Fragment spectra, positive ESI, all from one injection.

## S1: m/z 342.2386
[342.2422,5%] <C17H32N3O4+ (precursor)>, [240.1706,11%] <C12H22N3O2+>, [223.1440,3%], [212.1280,3%], [206.1172,2%], [195.1491,5%] <C11H19N2O+>, [154.0863,6%] <C8H12NO2+>, [131.1180,6%] <C6H15N2O+>, [114.0916,100%] <C6H12NO+>, [110.0603,3%], [100.0761,11%] <C5H10NO+>, [96.0812,8%] <C6H10N+>, [74.0970,3%]
Interpretation: Ion C17H32N3O4+, likely [M+H]+ of C17H31N3O4; structure open. RT 4.6 min.

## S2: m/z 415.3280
[342.2384,13%], [307.2016,3%], [240.1705,17%] <C12H22N3O2+>, [223.1449,3%], [212.1281,5%] <C11H18NO3+>, [195.1496,2%], [154.0864,4%] <C8H12NO2+>, [131.1182,6%] <C6H15N2O+>, [114.0916,100%] <C6H12NO+>, [110.0602,3%], [100.0760,8%] <C5H10NO+>, [96.0813,5%] <C6H10N+>, [74.0970,40%] <C4H12N+>, [57.0706,4%] <C4H9+>
Interpretation: Best ion formula, uncertain: C21H43N4O4+. This ion alone may not settle the call. RT 4.6 min.

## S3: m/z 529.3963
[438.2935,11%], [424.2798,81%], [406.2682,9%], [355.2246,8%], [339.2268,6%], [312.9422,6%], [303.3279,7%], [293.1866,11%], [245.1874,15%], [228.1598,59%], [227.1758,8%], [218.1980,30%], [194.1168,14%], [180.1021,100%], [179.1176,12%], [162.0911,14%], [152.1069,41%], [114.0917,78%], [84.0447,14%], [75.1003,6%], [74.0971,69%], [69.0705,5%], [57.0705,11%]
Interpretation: Fragments with one fitting formula: 114.0917 C6H12NO+, 84.0447 C4H6NO+, 74.0971 C4H12N+, 69.0705 C5H9+. RT 4.6 min.

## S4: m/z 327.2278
[327.2321,17%] <C17H31N2O4+ (precursor)>, [281.1169,4%], [263.1290,5%], [243.1705,6%] <C12H23N2O3+ loss of C5H8O>, [226.1440,7%] <C12H20NO3+>, [217.1223,4%] <C14H17O2+>, [210.1490,51%] <C12H20NO2+>, [209.1650,11%] <C12H21N2O+>, [203.1062,5%], [196.1334,68%] <C11H18NO2+>, [195.1495,17%] <C11H19N2O+>, [192.1385,31%] <C12H18NO+>, [182.1535,10%], [178.1228,41%] <C11H16NO+>, [168.1387,5%] <C10H18NO+>, [161.0962,5%] <C11H13O+>, [159.1170,5%] <C12H15+>, [159.0802,4%] <C11H11O+>, [157.1014,5%] <C12H13+>, [147.1174,5%] <C11H15+>, [147.0803,4%] <C10H11O+>, [145.1014,5%] <C11H13+>, [132.1024,9%] <C6H14NO2+>, [126.0914,6%] <C7H12NO+>, [119.0860,5%] <C9H11+>, [114.0916,100%] <C6H12NO+>, [112.0759,34%] <C6H10NO+>, [107.0860,4%] <C8H11+>, [100.0760,19%] <C5H10NO+>, [97.0652,6%] <C6H9O+>, [96.0813,13%] <C6H10N+>, [83.0496,6%] <C5H7O+>, [81.0705,4%] <C6H9+>, [79.0548,6%] <C6H7+>, [74.0971,6%] <C4H12N+>, [69.0705,7%] <C5H9+>
Interpretation: Ion C17H31N2O4+, likely [M+H]+ of C17H30N2O4; structure open. RT 4.6 min.

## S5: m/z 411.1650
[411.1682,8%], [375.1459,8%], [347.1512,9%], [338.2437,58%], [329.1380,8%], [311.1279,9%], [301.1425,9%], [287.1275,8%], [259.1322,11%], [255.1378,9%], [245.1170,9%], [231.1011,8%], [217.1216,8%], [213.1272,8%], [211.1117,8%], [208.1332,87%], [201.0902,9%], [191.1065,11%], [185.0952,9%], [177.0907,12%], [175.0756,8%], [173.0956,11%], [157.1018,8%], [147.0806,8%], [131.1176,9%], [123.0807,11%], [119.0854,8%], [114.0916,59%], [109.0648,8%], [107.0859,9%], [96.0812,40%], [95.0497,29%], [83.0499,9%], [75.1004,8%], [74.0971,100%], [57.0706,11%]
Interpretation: Ion formula C20H27O9+; adduct and structure open. A better scan would help confirm this. Some main peaks are unassigned, so the spectrum may be mixed. RT 4.6 min.

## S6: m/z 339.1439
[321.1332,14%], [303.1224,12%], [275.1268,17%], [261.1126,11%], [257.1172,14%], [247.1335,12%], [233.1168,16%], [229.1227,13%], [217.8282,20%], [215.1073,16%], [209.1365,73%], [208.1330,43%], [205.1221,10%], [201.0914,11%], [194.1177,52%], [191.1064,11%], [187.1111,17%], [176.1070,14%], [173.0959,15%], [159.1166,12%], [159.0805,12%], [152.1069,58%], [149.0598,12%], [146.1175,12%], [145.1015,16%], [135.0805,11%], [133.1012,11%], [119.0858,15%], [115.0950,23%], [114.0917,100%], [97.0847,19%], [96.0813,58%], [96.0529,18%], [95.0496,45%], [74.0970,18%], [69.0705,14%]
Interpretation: Ion formula C17H23O7+; adduct and structure open. A better scan would help confirm this. RT 4.6 min.

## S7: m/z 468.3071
[468.3072,17%] <C24H42N3O6+ (precursor)>, [450.2962,10%], [384.2504,2%], [341.2429,7%], [340.2603,2%], [337.2115,5%], [336.2287,2%], [245.1858,7%] <C12H25N2O3+>, [228.1594,29%] <C12H22NO3+>, [227.1753,7%] <C12H23N2O2+>, [224.1281,16%] <C12H18NO3+>, [223.1443,3%], [209.1653,2%], [206.1178,9%] <C12H16NO2+>, [132.1022,4%] <C6H14NO2+>, [114.0917,100%] <C6H12NO+>, [113.1077,2%], [111.0441,4%], [96.0813,11%] <C6H10N+>, [83.0497,5%] <C5H7O+>, [74.0971,27%] <C4H12N+>, [69.0706,3%], [57.0706,3%]
Interpretation: Ion C24H42N3O6+, likely [M+H]+ of C24H41N3O6; structure open. RT 4.6 min.

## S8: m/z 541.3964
[468.3065,66%], [468.2324,3%], [465.7298,3%], [450.2968,26%], [384.2493,3%], [358.2690,4%], [341.2430,10%], [340.2593,4%], [337.2115,11%], [336.2289,4%], [245.1854,8%], [228.1590,34%], [227.1754,9%] <C12H23N2O2+>, [224.1281,30%] <C12H18NO3+>, [206.1170,12%] <C10H14N4O+•>, [178.8002,3%], [132.1022,5%] <C6H14NO2+>, [115.0746,3%], [114.0916,100%] <C6H12NO+>, [113.1073,4%], [111.0443,5%] <C6H7O2+>, [107.0855,3%], [97.0653,3%], [96.0810,11%] <C6H10N+>, [83.0497,3%], [74.0971,28%] <C4H12N+>, [69.0705,3%], [57.0705,3%], [52.0331,3%]
Interpretation: Best ion formula, uncertain: C28H53N4O6+. This ion alone may not settle the call. RT 4.6 min.

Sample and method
Source given for the study: environmental samples
Acquired on: Q Exactive
Material: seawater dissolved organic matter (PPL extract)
Setting: CTD cast seawater
Method: LC-MS/MS positive mode, Q Exactive
Study: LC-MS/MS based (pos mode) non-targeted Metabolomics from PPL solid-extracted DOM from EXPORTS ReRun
